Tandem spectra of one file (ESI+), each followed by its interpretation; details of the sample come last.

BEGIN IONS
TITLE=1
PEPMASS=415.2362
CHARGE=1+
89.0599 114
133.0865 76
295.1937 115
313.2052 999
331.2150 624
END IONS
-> Fragments with one fitting formula: 133.0865 C6H13O3+, 89.0599 C4H9O2+. Elutes at 7.6 min.

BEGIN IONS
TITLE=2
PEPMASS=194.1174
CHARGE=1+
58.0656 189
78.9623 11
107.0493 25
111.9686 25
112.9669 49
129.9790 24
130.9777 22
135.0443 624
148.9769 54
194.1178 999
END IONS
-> Tentatively (4-carboxyphenyl)methyl-trimethylazanium, C[N+](C)(C)Cc1ccc(C(=O)O)cc1 (C11H16NO2, [M]+). Elutes at 7.6 min.
Peak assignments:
m/z 194.1178 C11H16NO2+ (precursor)
m/z 135.0443 C8H7O2+ (loss of C3H9N)
m/z 107.0493 C7H7O+ (loss of C4H9NO)
m/z 58.0656 C3H8N+
Candidates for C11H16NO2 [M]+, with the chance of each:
0.58 (4-carboxyphenyl)methyl-trimethylazanium, C[N+](C)(C)Cc1ccc(C(=O)O)cc1
0.06 (3-carboxyphenyl)methyl-trimethylazanium, C[N+](C)(C)Cc1cccc(C(=O)O)c1
0.36 something else

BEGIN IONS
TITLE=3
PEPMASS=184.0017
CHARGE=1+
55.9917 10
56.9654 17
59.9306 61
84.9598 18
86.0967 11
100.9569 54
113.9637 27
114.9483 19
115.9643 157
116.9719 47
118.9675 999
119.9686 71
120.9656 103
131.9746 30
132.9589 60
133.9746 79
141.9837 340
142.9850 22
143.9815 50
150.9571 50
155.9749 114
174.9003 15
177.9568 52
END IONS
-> Likely inorganic or metal-containing ion. Elutes at 7.6 min.

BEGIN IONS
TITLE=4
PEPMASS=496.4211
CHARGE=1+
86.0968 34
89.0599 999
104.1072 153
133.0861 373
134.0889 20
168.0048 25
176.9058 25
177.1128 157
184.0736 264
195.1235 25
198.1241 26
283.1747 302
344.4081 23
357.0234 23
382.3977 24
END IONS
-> C26H58NO7+; most likely C26H54O7 as [M+NH4]+. No structure assigned. This scan alone may not settle the call. Elutes at 7.7 min.
Peak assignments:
m/z 283.1747 C12H27O7+
Candidates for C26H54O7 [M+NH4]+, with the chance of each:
0.28 3,6,9,12,15,18-Hexaoxadotriacontan-1-ol, CCCCCCCCCCCCCCOCCOCCOCCOCCOCCOCCO
0.05 CCCCCCCCCCCCC(C)OCCOCCOCCOCCOCCOCCO (in silico)
0.67 something else

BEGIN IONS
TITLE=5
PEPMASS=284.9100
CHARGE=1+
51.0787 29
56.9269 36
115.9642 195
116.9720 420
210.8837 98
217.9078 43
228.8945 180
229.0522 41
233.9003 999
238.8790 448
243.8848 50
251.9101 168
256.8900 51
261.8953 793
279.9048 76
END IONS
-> Likely inorganic or metal-containing ion. Elutes at 7.7 min.

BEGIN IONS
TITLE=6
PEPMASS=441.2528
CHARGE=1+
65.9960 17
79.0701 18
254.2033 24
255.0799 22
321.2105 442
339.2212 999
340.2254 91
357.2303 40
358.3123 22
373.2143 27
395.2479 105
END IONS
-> Neutral losses: CH2O2 to 395.2479. Formula candidates: C21H37N4O4S+, score 0.12. Elutes at 7.7 min.

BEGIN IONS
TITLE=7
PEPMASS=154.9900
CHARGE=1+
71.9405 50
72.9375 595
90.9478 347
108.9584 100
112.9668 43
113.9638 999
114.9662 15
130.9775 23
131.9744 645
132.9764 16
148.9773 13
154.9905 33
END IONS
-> Likely inorganic or metal-containing ion. Elutes at 7.7 min.

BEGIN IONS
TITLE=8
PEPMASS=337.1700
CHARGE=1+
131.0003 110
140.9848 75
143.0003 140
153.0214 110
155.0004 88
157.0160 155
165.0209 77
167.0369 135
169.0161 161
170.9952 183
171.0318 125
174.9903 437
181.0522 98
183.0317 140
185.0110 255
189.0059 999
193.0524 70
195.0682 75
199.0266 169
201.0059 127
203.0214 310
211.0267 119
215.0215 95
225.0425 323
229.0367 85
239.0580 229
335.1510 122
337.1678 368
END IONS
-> Probably not a sample metabolite as such: nickel adduct ion, NiC15H35O2S+. Elutes at 7.8 min.

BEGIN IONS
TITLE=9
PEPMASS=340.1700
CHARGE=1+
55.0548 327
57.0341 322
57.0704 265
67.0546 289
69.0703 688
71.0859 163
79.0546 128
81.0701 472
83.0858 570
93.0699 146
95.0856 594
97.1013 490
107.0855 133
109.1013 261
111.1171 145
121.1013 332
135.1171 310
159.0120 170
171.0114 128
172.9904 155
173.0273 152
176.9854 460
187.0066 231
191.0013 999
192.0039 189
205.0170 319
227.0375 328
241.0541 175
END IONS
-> Fragments with one fitting formula: 135.1171 C10H15+, 121.1013 C9H13+, 111.1171 C8H15+, 109.1013 C8H13+, 107.0855 C8H11+, 97.1013 C7H13+, 95.0856 C7H11+, 93.0699 C7H9+, 83.0858 C6H11+, 81.0701 C6H9+, 79.0546 C6H7+, 71.0859 C5H11+, 69.0703 C5H9+, 67.0546 C5H7+, 57.0704 C4H9+, 57.0341 C3H5O+, 55.0548 C4H7+. Elutes at 7.8 min.

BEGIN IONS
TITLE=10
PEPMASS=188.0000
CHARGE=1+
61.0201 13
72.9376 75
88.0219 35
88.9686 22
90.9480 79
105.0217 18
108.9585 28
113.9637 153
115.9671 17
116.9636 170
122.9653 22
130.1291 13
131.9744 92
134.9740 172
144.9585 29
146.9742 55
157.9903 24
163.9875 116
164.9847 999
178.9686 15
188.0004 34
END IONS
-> Likely inorganic or metal-containing ion. Elutes at 7.8 min.

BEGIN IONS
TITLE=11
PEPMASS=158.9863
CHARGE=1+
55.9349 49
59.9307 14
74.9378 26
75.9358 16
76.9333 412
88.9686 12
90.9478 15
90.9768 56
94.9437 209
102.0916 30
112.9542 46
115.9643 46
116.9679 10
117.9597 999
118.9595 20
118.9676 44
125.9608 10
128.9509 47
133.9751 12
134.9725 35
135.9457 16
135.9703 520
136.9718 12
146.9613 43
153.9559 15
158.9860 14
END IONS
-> Likely inorganic or metal-containing ion. Elutes at 7.9 min.

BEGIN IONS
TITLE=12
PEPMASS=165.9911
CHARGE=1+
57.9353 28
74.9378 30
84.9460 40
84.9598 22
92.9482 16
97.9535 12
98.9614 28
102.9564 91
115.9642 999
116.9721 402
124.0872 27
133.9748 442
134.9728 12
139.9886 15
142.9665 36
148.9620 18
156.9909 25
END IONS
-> Likely inorganic or metal-containing ion. Elutes at 8.0 min.

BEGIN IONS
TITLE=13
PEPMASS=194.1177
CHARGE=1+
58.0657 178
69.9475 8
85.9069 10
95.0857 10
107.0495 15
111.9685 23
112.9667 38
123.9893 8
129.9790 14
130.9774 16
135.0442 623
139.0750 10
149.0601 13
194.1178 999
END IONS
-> Tentatively (4-carboxyphenyl)methyl-trimethylazanium, C[N+](C)(C)Cc1ccc(C(=O)O)cc1 (C11H16NO2, [M]+). Elutes at 8.1 min.
Peak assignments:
m/z 194.1178 C11H16NO2+ (precursor)
m/z 135.0442 C8H7O2+ (loss of C3H9N)
m/z 58.0657 C3H8N+
Candidates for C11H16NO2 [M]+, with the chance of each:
0.58 (4-carboxyphenyl)methyl-trimethylazanium, C[N+](C)(C)Cc1ccc(C(=O)O)cc1
0.06 (3-carboxyphenyl)methyl-trimethylazanium, C[N+](C)(C)Cc1cccc(C(=O)O)c1
0.36 something else

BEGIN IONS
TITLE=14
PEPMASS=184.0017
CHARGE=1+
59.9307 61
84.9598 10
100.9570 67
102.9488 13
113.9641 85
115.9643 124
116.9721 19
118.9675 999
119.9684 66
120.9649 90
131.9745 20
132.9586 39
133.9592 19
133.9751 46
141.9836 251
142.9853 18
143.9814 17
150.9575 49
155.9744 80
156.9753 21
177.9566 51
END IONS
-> Likely inorganic or metal-containing ion. Elutes at 8.1 min.

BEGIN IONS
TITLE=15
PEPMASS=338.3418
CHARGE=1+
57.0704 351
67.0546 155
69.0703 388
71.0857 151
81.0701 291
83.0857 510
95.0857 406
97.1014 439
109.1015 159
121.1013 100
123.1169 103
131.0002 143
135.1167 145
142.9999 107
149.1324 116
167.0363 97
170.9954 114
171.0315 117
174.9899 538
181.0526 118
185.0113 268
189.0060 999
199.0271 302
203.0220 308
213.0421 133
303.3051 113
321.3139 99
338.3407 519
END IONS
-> Ion formula C22H44NO+; adduct and structure open. Class: Fatty Acyls. Elutes at 8.2 min.
Peak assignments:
m/z 338.3407 C22H44NO+ (precursor)
m/z 303.3051 C22H39+ (loss of H2O + NH3)
m/z 149.1324 C11H17+
m/z 135.1167 C10H15+
m/z 123.1169 C9H15+
m/z 121.1013 C9H13+
m/z 109.1015 C8H13+
m/z 97.1014 C7H13+
m/z 95.0857 C7H11+
m/z 83.0857 C6H11+
m/z 81.0701 C6H9+
m/z 71.0857 C5H11+
m/z 69.0703 C5H9+
m/z 67.0546 C5H7+
m/z 57.0704 C4H9+

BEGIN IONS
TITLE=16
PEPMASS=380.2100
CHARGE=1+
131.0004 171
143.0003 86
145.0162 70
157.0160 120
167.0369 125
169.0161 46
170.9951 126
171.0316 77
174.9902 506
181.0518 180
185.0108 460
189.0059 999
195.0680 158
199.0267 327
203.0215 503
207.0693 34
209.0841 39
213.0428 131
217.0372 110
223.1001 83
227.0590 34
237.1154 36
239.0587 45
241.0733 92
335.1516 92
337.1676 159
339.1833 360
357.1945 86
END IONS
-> Likely metal adduct ion. Elutes at 8.2 min.

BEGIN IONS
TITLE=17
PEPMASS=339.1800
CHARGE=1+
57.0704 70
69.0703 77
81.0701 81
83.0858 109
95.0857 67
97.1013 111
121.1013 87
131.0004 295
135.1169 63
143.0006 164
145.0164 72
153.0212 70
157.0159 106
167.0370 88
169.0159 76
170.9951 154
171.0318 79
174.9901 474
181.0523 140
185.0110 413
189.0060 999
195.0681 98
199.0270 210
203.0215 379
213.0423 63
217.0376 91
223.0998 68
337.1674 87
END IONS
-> Likely metal adduct ion. Elutes at 8.2 min.

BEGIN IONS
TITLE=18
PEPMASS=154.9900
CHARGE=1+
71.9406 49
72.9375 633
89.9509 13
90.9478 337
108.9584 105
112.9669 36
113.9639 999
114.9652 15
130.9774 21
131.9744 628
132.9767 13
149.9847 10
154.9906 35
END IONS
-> Likely inorganic or metal-containing ion. Elutes at 8.2 min.

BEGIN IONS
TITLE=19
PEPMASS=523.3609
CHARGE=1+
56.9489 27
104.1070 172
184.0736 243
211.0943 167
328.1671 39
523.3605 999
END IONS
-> Ion formula probably C26H53NO7P+. What was isolated is the M+1 isotope of that ion. Elutes at 8.3 min.

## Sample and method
Species: Mus musculus
Instrument: Q Exactive
Extract: methanol-water (1:1)
Method: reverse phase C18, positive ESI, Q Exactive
Study: ABX 3D Mouse Plates 1-16
Accession: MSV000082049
